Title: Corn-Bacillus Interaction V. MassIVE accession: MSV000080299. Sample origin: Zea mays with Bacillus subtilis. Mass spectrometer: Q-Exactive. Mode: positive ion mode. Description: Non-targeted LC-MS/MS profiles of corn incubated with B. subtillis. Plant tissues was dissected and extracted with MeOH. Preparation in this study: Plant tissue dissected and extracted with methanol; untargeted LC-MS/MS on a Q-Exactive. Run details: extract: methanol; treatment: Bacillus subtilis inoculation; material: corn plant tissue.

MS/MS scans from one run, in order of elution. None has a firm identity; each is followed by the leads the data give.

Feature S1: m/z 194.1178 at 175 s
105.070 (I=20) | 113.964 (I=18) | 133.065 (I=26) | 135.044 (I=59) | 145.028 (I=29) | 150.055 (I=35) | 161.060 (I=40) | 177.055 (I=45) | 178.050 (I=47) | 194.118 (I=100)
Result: Ion formula C11H16NO2+; adduct and structure open.

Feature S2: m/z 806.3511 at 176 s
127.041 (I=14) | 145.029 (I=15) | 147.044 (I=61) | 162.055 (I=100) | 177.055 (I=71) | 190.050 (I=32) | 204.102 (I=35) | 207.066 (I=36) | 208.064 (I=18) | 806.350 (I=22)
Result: Likely formula C42H51N3O13 ([M+H]+, ion C42H52N3O13+). This scan alone may not settle the call. (p = 0.76).
Fragment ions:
- 806.350 = precursor
- 208.064 = C13H8N2O+•
- 207.066 = C11H11O4+
- 204.102 = C12H14NO2+
- 190.050 = C10H8NO3+
- 177.055 = C10H9O3+
- 162.055 = C9H8NO2+
- 147.044 = C9H7O2+
- 145.029 = C9H5O2+

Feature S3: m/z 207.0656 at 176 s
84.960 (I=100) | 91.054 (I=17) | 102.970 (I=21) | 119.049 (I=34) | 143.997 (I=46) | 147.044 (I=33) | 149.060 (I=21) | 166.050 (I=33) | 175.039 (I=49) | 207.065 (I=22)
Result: Likely calcium adduct ion: CaC5H15N2O4+. (p = 0.87)

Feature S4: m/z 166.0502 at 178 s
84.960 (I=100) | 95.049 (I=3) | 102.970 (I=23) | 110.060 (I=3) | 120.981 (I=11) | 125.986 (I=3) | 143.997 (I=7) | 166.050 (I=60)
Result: Likely calcium adduct ion: CaC2H12N3O3+. (p = 0.59)

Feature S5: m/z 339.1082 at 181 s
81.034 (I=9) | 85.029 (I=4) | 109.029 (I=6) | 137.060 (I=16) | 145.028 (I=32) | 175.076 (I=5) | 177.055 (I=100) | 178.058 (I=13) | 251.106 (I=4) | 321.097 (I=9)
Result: Tentatively HY-N2723, COc1cc(C=CC(=O)OCC2OC(O)C(O)C(O)C2O)ccc1O or a related isomer (C16H20O9, [M+H-H2O]+). (p = 0.50).
Chance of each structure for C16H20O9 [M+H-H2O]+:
- HY-N2723, COc1cc(C=CC(=O)OCC2OC(O)C(O)C(O)C2O)ccc1O 0.19
- Feruloyl Hexoside, COc1cc(C=CC(=O)OC2OC(CO)C(O)C(O)C2O)ccc1O 0.14
- none of these 0.67
Fragment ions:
- 321.097 = C16H17O7+ (loss of H2O)
- 177.055 = C10H9O3+ (loss of C6H10O5)
- 175.076 = C11H11O2+ (loss of C5H8O6)
- 145.028 = C9H5O2+ (loss of C7H14O6)
- 137.060 = C8H9O2+
- 109.029 = C6H5O2+
- 81.034 = C5H5O+

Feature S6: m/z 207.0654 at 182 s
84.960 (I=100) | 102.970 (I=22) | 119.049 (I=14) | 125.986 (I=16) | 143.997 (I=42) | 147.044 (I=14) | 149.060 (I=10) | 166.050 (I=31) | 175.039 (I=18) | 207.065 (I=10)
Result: Likely calcium adduct ion: CaC5H15N2O4+. (p = 0.87)

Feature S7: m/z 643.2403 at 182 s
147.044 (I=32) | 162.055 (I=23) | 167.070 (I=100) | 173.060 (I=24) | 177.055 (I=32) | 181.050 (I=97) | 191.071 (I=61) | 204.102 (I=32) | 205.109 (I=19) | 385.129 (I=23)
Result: Likely formula C33H38O13 ([M+H]+, ion C33H39O13+). (p = 0.88).
Fragment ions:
- 385.129 = C21H21O7+
- 191.071 = C11H11O3+
- 181.050 = C9H9O4+
- 177.055 = C10H9O3+
- 173.060 = C11H9O2+
- 167.070 = C9H11O3+
- 147.044 = C9H7O2+

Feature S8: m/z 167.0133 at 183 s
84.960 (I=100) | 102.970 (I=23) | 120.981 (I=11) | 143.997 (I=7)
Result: Likely inorganic or metal-containing ion. (p = 0.80)

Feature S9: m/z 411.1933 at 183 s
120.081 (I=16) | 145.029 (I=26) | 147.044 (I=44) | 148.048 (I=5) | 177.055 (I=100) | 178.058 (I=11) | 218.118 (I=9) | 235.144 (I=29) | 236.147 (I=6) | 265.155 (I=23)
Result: Likely COc1cc(C=CC(=O)NCCCCNC(=O)C=Cc2ccc(O)cc2)ccc1O (C23H26N2O5, [M+H]+). Likely class: Cinnamic acids and derivatives. (p = 0.70).
Chance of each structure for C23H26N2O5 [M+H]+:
- COc1cc(C=CC(=O)NCCCCNC(=O)C=Cc2ccc(O)cc2)ccc1O 0.70
- Coumaroyl feruloylputrescine, COc1cc(C=CC(=O)N(CCCCN)C(=O)C=Cc2ccc(O)cc2)ccc1O 0.04
- none of these 0.26
Fragment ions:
- 265.155 = C14H21N2O3+ (loss of C9H6O2)
- 235.144 = C13H19N2O2+ (loss of C10H8O3)
- 218.118 = C13H16NO2+ (loss of C10H11NO3)
- 177.055 = C10H9O3+ feruloyl acylium
- 147.044 = C9H7O2+ coumaroyl acylium
- 145.029 = C9H5O2+
- 120.081 = C8H10N+

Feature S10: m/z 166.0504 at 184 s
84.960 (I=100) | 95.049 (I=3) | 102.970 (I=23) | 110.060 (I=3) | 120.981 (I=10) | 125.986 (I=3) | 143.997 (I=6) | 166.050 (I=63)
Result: Likely calcium adduct ion: CaC2H12N3O3+. (p = 0.59)

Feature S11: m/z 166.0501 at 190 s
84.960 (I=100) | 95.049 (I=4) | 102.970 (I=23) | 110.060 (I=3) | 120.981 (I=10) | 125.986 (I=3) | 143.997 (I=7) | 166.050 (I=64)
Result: Likely calcium adduct ion: CaC2H12N3O3+. (p = 0.59)

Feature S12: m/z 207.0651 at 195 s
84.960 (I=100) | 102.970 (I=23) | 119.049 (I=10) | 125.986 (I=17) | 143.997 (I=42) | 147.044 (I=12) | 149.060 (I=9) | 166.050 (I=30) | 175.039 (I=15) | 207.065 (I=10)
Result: Likely calcium adduct ion: CaC5H15N2O4+. (p = 0.87)

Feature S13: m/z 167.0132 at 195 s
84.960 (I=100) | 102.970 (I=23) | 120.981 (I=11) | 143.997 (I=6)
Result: Likely inorganic or metal-containing ion. (p = 0.80)

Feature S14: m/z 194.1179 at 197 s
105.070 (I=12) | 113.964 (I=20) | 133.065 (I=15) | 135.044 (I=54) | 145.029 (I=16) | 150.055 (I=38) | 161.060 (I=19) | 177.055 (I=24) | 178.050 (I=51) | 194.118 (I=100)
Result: Tentative composition C11H16NO2+.

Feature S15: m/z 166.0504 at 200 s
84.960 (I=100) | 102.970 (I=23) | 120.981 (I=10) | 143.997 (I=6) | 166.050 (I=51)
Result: Likely calcium adduct ion: CaC2H12N3O3+. (p = 0.59)

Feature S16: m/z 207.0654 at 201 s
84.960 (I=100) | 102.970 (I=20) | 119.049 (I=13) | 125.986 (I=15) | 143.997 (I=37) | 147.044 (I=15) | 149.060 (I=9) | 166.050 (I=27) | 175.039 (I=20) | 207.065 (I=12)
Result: Likely calcium adduct ion: CaC5H15N2O4+. May be an in-source fragment. (p = 0.87)

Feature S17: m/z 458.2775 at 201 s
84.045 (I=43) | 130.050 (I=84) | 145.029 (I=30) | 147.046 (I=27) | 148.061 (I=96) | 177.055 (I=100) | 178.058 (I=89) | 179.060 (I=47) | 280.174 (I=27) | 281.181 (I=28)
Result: Small ions: 130.050 C5H8NO3+, 84.045 C4H6NO+. No formula scored well. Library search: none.

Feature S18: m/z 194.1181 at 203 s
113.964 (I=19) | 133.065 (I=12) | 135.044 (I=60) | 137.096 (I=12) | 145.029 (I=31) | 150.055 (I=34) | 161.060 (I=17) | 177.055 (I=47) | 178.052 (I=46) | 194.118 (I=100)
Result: Ion formula C11H16NO2+; adduct and structure open. This scan alone may not settle the call.

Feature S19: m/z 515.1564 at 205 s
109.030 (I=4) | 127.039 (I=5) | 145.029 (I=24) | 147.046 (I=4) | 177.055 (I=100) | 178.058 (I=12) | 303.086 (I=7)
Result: Likely formula C26H26O11 ([M+H]+, ion C26H27O11+). (p = 0.71).
Chance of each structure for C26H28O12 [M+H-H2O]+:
- COc1cc(C=CC(=O)OC2C(O)C(O)C(O)C(OC(=O)C=Cc3ccc(O)c(OC)c3)C2O)ccc1O 0.09
- COc1cc(C=CC(=O)OC2C(O)C(O)C(OC(=O)C=Cc3ccc(O)c(OC)c3)C(O)C2O)ccc1O 0.06
- none of these 0.85
Fragment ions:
- 303.086 = C16H15O6+
- 177.055 = C10H9O3+
- 145.029 = C9H5O2+
- 127.039 = C6H7O3+

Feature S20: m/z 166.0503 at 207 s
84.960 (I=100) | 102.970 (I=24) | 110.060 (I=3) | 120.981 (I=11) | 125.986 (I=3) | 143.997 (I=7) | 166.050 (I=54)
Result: Likely calcium adduct ion: CaC2H12N3O3+. (p = 0.59)

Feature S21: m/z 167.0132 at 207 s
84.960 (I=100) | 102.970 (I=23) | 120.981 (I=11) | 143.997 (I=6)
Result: Likely inorganic or metal-containing ion. (p = 0.80)

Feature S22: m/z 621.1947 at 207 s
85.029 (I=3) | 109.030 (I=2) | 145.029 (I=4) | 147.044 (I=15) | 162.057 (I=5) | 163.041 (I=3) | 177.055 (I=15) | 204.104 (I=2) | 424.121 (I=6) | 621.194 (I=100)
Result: Likely formula C31H34O12 ([M+Na]+, ion C31H34NaO12+). This scan alone may not settle the call. (p = 0.72).
Fragment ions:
- 621.194 = precursor
- 177.055 = C10H9O3+
- 147.044 = C9H7O2+
- 145.029 = C9H5O2+
- 85.029 = C4H5O2+

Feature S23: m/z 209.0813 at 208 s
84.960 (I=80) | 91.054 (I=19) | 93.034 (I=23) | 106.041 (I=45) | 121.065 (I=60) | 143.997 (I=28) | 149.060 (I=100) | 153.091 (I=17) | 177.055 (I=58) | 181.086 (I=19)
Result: [M+H]+ of C11H12O4; probably Sinapaldehyde, COc1cc(C=CC=O)cc(OC)c1O or a near isomer. (p = 0.80).
Chance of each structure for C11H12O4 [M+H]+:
- Sinapaldehyde, COc1cc(C=CC=O)cc(OC)c1O 0.47
- COc1cc(C2(C=O)CC2)cc(O)c1O 0.08
- none of these 0.45
Fragment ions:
- 181.086 = C10H13O3+ (loss of CO)
- 177.055 = C10H9O3+ (loss of CH4O)
- 153.091 = C9H13O2+ (loss of C2O2)
- 149.060 = C9H9O2+ (loss of C2H4O2)
- 121.065 = C8H9O+ (loss of C3H4O3)
- 106.041 = C7H6O+•
- 93.034 = C6H5O+ (loss of C5H8O3)
- 91.054 = C7H7+ (loss of C4H6O4)

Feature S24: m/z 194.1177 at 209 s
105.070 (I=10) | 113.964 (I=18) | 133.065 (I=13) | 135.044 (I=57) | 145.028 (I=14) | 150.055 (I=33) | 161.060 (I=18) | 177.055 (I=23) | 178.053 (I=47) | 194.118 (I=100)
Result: Tentative composition C11H16NO2+.

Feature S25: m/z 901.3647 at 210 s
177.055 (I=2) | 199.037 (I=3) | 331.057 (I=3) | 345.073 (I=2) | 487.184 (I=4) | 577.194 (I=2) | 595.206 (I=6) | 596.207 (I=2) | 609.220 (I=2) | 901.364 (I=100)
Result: Tentative composition C48H54N4NaO12+. This ion alone may not settle the call. (p = 0.72).
Fragment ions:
- 901.364 = precursor
- 199.037 = C10H8NaO3+
- 177.055 = C10H9O3+

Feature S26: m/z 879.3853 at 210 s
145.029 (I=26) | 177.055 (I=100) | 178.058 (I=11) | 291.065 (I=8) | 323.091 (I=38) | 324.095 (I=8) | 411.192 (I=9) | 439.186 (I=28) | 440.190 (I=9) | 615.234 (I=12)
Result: Likely formula C48H54N4O12 ([M+H]+, ion C48H55N4O12+). (p = 0.72).
Fragment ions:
- 615.234 = C34H35N2O9+
- 439.186 = C24H27N2O6+
- 411.192 = C23H27N2O5+
- 291.065 = C18H11O4+
- 177.055 = C10H9O3+
- 145.029 = C9H5O2+

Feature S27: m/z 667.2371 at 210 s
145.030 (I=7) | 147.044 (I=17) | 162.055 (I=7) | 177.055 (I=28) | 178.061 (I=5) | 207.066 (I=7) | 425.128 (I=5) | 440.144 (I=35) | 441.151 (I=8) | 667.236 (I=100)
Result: Tentatively COc1cc(C(O)C(CO)Oc2c(OC)cc(C3OCC4C(c5cc(OC)c(O)c(OC)c5)OCC34)cc2OC)cc(OC)c1O or a related isomer (C33H40O13, [M+Na]+). Likely class: Furanoid lignans. (p = 0.50).
Chance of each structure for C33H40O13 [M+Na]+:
- COc1cc(C(O)C(CO)Oc2c(OC)cc(C3OCC4C(c5cc(OC)c(O)c(OC)c5)OCC34)cc2OC)cc(OC)c1O 0.11
- COc1cc(C2OCC3C(c4cc(OC)c(OC(CO)C(O)c5ccc(OC)c(O)c5OC)c(OC)c4)OCC23)cc(OC)c1O 0.03
- none of these 0.86
Fragment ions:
- 667.236 = precursor
- 441.151 = C22H26NaO8+
- 207.066 = C11H11O4+
- 177.055 = C10H9O3+
- 147.044 = C9H7O2+

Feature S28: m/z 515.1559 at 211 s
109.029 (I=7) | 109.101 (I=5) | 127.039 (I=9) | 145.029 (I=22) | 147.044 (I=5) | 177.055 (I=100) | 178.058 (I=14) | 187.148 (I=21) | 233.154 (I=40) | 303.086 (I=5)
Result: Tentative composition C26H27O11+. (p = 0.90).
Chance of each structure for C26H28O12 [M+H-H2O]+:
- COc1cc(C=CC(=O)OC2C(O)C(O)C(O)C(OC(=O)C=Cc3ccc(O)c(OC)c3)C2O)ccc1O 0.09
- COc1cc(C=CC(=O)OC2C(O)C(O)C(OC(=O)C=Cc3ccc(O)c(OC)c3)C(O)C2O)ccc1O 0.06
- none of these 0.85
Fragment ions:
- 303.086 = C16H15O6+
- 233.154 = C15H21O2+
- 187.148 = C14H19+
- 177.055 = C10H9O3+
- 147.044 = C9H7O2+
- 145.029 = C9H5O2+
- 127.039 = C6H7O3+
- 109.101 = C8H13+
- 109.029 = C6H5O2+

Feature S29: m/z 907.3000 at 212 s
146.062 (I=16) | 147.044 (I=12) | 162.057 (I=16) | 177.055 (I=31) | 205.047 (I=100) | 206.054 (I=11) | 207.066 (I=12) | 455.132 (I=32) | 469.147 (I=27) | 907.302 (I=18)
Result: Tentative composition C44H52NaO19+. (p = 0.51).
Fragment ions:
- 907.302 = precursor
- 207.066 = C11H11O4+
- 205.047 = C9H10NaO4+
- 177.055 = C10H9O3+
- 147.044 = C9H7O2+

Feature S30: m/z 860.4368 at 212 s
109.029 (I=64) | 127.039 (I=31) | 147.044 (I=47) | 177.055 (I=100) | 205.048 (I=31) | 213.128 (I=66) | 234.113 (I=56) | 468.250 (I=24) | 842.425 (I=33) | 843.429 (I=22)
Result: Mass differences fit H2O to 842.425. Small ions: 127.039 C6H7O3+. No formula scored well. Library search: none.

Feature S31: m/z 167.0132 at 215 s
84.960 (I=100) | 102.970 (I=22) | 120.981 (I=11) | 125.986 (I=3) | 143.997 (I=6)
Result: Likely inorganic or metal-containing ion. (p = 0.80)

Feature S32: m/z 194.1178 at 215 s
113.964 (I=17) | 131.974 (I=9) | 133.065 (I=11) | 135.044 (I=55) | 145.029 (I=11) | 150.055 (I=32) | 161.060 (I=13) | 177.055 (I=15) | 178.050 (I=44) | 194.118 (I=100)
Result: Likely formula C11H15NO2 ([M+H]+, ion C11H16NO2+). (p = 0.70).
Fragment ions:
- 194.118 = precursor
- 150.055 = C8H8NO2+ (loss of C3H8)
- 135.044 = C8H7O2+ (loss of C3H9N)
- 133.065 = C9H9O+ (loss of C2H7NO)

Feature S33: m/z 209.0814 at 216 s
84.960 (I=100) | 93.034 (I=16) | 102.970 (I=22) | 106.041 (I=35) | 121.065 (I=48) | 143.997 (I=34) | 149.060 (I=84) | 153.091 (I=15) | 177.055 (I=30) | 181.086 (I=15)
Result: Ion formula C11H13O4+; adduct and structure open. (p = 0.99).
Fragment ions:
- 181.086 = C10H13O3+ (loss of CO)
- 177.055 = C10H9O3+ (loss of CH4O)
- 153.091 = C9H13O2+ (loss of C2O2)
- 149.060 = C9H9O2+ (loss of C2H4O2)
- 121.065 = C8H9O+ (loss of C3H4O3)
- 106.041 = C7H6O+•
- 93.034 = C6H5O+ (loss of C5H8O3)

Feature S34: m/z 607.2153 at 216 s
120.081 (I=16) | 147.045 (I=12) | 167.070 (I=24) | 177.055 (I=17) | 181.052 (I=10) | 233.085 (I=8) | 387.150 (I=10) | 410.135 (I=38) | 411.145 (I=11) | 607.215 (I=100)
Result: Small ions: 120.081 C8H10N+. No formula scored well. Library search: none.
